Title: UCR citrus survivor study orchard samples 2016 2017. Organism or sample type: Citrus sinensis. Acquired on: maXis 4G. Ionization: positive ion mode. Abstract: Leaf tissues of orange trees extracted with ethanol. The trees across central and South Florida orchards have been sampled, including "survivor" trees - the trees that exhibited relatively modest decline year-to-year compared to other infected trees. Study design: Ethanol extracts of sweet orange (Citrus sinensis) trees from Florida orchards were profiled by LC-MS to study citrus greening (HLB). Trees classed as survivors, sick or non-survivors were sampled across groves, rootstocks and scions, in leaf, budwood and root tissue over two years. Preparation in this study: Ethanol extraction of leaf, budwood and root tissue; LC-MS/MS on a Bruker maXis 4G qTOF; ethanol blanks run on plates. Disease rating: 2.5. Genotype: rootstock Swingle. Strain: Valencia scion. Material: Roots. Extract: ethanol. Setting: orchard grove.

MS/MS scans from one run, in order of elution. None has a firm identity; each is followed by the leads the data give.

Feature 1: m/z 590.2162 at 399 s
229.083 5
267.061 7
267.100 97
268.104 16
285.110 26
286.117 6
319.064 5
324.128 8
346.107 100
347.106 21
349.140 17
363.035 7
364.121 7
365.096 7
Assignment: Ion formula probably C34H33NNaO7+.
Fragment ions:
229.083: C12H14NaO3+
267.061: C14H12NaO4+
349.140: C20H22NaO4+
364.121: C21H18NO5+
365.096: C26H14NaO+

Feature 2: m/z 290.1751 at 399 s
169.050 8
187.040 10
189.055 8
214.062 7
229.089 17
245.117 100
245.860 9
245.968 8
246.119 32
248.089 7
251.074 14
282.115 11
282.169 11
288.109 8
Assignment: Ion formula C17H24NO3+; adduct and structure open. This scan alone may not settle the call.
Fragment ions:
189.055: C11H9O3+ (C6H15N lost)
245.117: C15H17O3+ (C2H7N lost)

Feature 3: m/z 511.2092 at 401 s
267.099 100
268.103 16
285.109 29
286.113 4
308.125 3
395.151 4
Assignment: Ion formula probably C30H32NaO6+.
Fragment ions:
267.099: C15H16NaO3+
285.109: C15H18NaO4+

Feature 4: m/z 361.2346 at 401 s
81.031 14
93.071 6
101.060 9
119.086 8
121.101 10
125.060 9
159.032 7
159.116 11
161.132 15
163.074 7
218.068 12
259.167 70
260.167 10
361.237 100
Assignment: Ion formula probably C20H34NaO4+.
Fragment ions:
81.031: C3H6NaO+
93.071: C7H9+
101.060: C5H9O2+
119.086: C9H11+
121.101: C9H13+
125.060: C7H9O2+
159.116: C12H15+
163.074: C8H12NaO2+ (C12H22O2 lost)
259.167: C15H24NaO2+ (C5H10O2 lost)
361.237: C20H34NaO4+ precursor

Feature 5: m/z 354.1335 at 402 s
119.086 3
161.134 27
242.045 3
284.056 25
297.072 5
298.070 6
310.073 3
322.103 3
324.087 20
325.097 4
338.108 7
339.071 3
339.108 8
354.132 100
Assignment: Ion formula probably C20H20NO5+.
Fragment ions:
119.086: C9H11+
242.045: C13H8NO4+ (C7H12O lost)
284.056: C15H10NO5+ (C5H10 lost)
298.070: C16H12NO5+ (C4H8 lost)
310.073: C17H12NO5+ (C3H8 lost)
324.087: C18H14NO5+ (C2H6 lost)
354.132: C20H20NO5+ precursor

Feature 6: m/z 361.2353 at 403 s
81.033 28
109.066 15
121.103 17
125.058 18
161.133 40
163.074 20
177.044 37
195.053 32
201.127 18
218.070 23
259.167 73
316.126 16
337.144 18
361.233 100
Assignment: Ion formula probably C20H34NaO4+.
Fragment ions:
81.033: C5H5O+
109.066: C7H9O+
125.058: C5H10NaO2+
161.133: C12H17+
201.127: C12H18NaO+ (C8H16O3 lost)
361.233: C20H34NaO4+ precursor

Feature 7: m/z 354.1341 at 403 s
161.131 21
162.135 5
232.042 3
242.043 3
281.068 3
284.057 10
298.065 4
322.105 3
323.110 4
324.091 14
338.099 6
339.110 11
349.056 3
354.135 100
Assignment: Ion formula probably C20H20NO5+.

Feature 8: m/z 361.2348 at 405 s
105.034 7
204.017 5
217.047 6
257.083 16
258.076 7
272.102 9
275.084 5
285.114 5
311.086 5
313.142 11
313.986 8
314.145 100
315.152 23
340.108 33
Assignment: Ion formula C20H34NaO4+; adduct and structure open. This scan alone may not settle the call. Much of the strong signal is not assigned to this ion.

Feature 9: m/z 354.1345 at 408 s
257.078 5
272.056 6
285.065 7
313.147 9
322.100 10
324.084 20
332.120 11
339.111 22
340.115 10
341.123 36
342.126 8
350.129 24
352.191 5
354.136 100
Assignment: Ion formula probably C20H20NO5+.

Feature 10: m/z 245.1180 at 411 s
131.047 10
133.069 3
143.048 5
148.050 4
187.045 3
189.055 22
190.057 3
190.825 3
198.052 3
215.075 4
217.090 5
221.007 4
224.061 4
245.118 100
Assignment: [M+H]+ of C15H16O3; a weak lead is Osthole, COc1ccc2ccc(=O)oc2c1CC=C(C)C or something close to it.

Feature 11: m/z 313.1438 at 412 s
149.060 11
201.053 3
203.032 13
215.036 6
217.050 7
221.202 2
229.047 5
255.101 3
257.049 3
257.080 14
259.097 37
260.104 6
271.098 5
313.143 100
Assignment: Ion C19H21O4+, likely [M+H]+ of C19H20O4; structure open.
Fragment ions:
149.060: C9H9O2+ (C10H12O2 lost)
217.050: C12H9O4+ (C7H12 lost)
255.101: C16H15O3+ (C3H6O lost)
257.080: C15H13O4+ (C4H8 lost)
259.097: C15H15O4+ (C4H6 lost)
271.098: C16H15O4+ (C3H6 lost)
313.143: C19H21O4+ precursor

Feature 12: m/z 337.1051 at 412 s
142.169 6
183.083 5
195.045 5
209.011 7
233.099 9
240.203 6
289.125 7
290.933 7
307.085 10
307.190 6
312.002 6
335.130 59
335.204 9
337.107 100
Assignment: Ion formula probably C18H18NaO5+. This ion alone may not settle the call.

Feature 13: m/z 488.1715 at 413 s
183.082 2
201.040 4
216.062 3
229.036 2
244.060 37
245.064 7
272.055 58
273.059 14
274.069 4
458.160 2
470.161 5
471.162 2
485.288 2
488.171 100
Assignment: Tentative formulas, best first: C25H30NO7S+ (88% of fragment height); C21H31NO10P+ (92% of fragment height).

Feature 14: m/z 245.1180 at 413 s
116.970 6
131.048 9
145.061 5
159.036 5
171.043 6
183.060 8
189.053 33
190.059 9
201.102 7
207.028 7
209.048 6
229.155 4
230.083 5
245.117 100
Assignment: Ion C15H17O3+, likely [M+H]+ of C15H16O3; structure open.

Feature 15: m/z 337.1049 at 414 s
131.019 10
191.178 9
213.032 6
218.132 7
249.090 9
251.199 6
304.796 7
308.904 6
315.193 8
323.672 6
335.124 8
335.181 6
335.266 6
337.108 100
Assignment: Ion formula C18H18NaO5+; adduct and structure open. This ion alone may not settle the call.

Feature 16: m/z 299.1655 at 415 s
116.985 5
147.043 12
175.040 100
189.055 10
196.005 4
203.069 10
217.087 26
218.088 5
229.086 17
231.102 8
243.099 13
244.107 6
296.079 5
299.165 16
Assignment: [M+H]+ of C19H22O3; a weak lead is 8-geranylumbelliferone, CC(C)=CCCC(C)=CCc1c(O)ccc2ccc(=O)oc12 or something close to it.
Candidates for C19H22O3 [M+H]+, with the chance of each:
ostruthin, CC(C)=CCCC(C)=CCc1cc2ccc(=O)oc2cc1O 0.27
8-geranylumbelliferone, CC(C)=CCCC(C)=CCc1c(O)ccc2ccc(=O)oc12 0.20
something else 0.53
Fragment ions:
147.043: C9H7O2+ (C10H16O lost)
175.040: C10H7O3+ (C9H16 lost)
189.055: C11H9O3+ (C8H14 lost)
203.069: C12H11O3+ (C7H12 lost)
217.087: C13H13O3+ (C6H10 lost)
229.086: C14H13O3+ (C5H10 lost)
231.102: C14H15O3+ (C5H8 lost)
299.165: C19H23O3+ precursor

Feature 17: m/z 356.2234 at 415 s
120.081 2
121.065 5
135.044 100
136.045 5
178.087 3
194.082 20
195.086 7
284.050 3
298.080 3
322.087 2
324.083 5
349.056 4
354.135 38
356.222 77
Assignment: Ion formula probably C22H30NO3+.
Fragment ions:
121.065: C8H9O+
135.044: C8H7O2+
194.082: C10H12NO3+ (C12H18 lost)
356.222: C22H30NO3+ precursor

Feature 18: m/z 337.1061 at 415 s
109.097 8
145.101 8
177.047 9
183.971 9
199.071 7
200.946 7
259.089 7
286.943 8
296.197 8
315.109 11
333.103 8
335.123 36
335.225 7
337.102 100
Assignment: Ion formula probably C18H18NaO5+. This ion alone may not settle the call.

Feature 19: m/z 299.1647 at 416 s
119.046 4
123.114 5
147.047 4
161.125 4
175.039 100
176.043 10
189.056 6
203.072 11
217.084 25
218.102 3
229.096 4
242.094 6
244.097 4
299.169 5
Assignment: Ion C19H23O3+, likely [M+H]+ of C19H22O3; structure open. This scan alone may not settle the call.
Fragment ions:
175.039: C10H7O3+ (C9H16 lost)
189.056: C11H9O3+ (C8H14 lost)
203.072: C12H11O3+ (C7H12 lost)

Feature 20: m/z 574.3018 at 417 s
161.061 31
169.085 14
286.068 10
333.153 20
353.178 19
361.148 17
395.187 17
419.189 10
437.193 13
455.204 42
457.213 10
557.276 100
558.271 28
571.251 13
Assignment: Precursor loses NH3 to 557.276.

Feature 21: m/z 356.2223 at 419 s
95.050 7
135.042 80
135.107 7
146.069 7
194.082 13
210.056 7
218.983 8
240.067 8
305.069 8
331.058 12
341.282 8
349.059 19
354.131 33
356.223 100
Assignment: Ion formula probably C22H30NO3+. This scan alone may not settle the call.

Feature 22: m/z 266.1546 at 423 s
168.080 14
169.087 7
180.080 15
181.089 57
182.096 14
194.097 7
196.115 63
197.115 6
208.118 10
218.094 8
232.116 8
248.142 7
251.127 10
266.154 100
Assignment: Ion formula probably C18H20NO+. This scan alone may not settle the call.
Fragment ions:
168.080: C12H10N+ (C6H10O lost)
180.080: C13H10N+ (C5H10O lost)
182.096: C13H12N+ (C5H8O lost)
194.097: C14H12N+ (C4H8O lost)
248.142: C18H18N+ (H2O lost)
266.154: C18H20NO+ precursor

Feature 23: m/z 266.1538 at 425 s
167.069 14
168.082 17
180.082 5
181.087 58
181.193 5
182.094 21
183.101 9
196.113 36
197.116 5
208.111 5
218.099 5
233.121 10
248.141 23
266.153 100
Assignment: Ion formula probably C18H20NO+. This scan alone may not settle the call.
Fragment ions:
168.082: C12H10N+ (C6H10O lost)
180.082: C13H10N+ (C5H10O lost)
196.113: C14H14N+ (C4H6O lost)
208.111: C15H14N+ (C3H6O lost)
266.153: C18H20NO+ precursor

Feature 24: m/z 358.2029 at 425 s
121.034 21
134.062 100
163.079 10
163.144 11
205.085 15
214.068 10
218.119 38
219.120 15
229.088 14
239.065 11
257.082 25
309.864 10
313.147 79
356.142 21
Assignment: Precursor loses C2H7N to 313.147.

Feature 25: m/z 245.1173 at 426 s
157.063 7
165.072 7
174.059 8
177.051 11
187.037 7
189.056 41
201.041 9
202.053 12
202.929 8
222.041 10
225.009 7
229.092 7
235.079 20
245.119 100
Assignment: [M+H]+ of C15H16O3; a weak lead is Osthole, COc1ccc2ccc(=O)oc2c1CC=C(C)C or something close to it.

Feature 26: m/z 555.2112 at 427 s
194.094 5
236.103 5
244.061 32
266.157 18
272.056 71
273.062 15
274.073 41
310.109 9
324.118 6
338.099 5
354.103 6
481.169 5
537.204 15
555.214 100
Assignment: Tentative formulas, best first: C24H35N4O9S+ (97% of fragment height). Precursor loses H2O to 537.204.

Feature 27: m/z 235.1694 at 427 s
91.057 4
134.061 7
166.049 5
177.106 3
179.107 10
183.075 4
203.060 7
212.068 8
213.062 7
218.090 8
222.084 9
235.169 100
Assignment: Ion formula probably C15H23O2+.

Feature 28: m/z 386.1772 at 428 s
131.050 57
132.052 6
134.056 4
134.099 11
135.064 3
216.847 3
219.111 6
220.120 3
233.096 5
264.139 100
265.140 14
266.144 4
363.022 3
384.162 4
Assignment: Ion formula probably C25H24NO3+. This ion alone may not settle the call.
Fragment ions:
131.050: C9H7O+
233.096: C17H13O+ (C8H11NO2 lost)
264.139: C18H18NO+ (C7H6O2 lost)

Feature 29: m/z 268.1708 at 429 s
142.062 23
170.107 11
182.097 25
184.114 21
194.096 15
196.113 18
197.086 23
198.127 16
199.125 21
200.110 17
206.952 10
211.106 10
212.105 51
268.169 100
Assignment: Ion formula probably C18H22NO+.
